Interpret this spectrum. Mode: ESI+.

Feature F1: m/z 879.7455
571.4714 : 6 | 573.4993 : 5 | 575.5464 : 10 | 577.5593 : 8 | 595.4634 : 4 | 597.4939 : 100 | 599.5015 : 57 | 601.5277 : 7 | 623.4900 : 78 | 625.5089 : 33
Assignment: Best ion formula, uncertain: C55H100NaO6+. Some main peaks are unassigned, so the spectrum may be mixed. Retention time: 27.9 min.

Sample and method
Organism: Homo sapiens
Acquired on: LTQ Orbitrap Velos
Study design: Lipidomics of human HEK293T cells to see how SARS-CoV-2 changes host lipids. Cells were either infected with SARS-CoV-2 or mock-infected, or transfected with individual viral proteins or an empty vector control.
Strain: HEK293T
Material: cells
Time: 48 h
Treatment: viral protein NSP9 plasmid
Project: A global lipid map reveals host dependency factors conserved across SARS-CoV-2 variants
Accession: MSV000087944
